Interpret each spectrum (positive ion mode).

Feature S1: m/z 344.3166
60.0450 505 C2H6NO+
89.0599 317
90.9768 351
95.0856 193 C7H11+
133.0863 215
165.0914 469
266.2843 482 C18H36N+ (C2H6O3 lost)
284.2950 172 C18H38NO+ (C2H4O2 lost)
326.3058 999 C20H40NO2+ (H2O lost)
327.3091 286
Probably Cer 20:0;O2, C20H41NO3, as [M+H]+. Confidence 0.77. RT 6.0 min.

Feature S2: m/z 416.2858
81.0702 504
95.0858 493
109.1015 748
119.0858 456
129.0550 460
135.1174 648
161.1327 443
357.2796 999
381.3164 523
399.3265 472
[M+Na]+ of C24H40O4; probably ChenoDeoxyCholic acid, CC(CCC(=O)O)C1CCC2C3C(O)CC4CC(O)CCC4(C)C3CCC12C or a near isomer. The selected precursor is its M+1 isotope peak. Confidence 0.78. RT 4.6 min.

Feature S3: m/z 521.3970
84.0810 221 C5H10N+
129.1027 200 C6H13N2O+
147.1131 163 C6H15N2O2+
189.1028 219 C11H13N2O+
231.1131 245 C13H15N2O2+
245.1288 180 C14H17N2O2+
249.1237 999 C13H17N2O3+
250.1276 139
337.1553 260
521.3967 173 precursor
Likely formula C30H52N2O5 ([M+H]+, ion C30H53N2O5+). Likely class: Steroids and steroid derivatives. A better scan would help confirm this. Confidence 0.78. RT 3.8 min.

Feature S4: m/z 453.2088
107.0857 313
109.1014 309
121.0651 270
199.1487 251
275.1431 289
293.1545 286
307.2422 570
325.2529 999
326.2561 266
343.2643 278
By mass alone: 121.0651 C8H9O+, 109.1014 C8H13+, 107.0857 C8H11+. No confident formula. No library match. RT 4.4 min.

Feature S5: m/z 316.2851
60.0449 559 C2H6NO+
67.0547 156 C5H7+
81.0701 223 C6H9+
83.0858 178 C6H11+
90.9768 191
95.0857 265 C7H11+
109.1015 153 C8H13+
238.2534 335 C16H32N+ (C2H6O3 lost)
280.2643 128 C18H34NO+ (2 H2O lost)
298.2742 999 C18H36NO2+ (H2O lost)
Probably Cer 18:0;O2, C18H37NO3, as [M+H]+. Confidence 0.73. RT 5.3 min.

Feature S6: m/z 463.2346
74.0603 167 C3H8NO+
189.1028 788 C11H13N2O+
198.0921 252 C13H12NO+
214.1109 110 C13H14N2O+•
215.1182 240 C13H15N2O+
231.1131 999 C13H15N2O2+
232.1165 174
257.1287 662 C15H17N2O2+
258.1319 145
298.1552 268 C17H20N3O2+
Tentative composition C26H31N4O4+. Confidence 0.84. RT 3.6 min.

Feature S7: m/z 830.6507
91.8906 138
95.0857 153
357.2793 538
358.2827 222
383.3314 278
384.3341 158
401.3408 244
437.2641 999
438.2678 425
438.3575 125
By mass alone: 95.0857 C7H11+. No confident formula. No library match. RT 4.9 min.

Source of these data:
Sample origin: Homo sapiens
Mass spectrometer: Q Exactive
Preparation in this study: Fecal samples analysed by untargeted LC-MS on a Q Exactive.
Clinical group: inflammatory bowel disease
Material: feces
Dataset: IBD Stool Samples Metabolomics
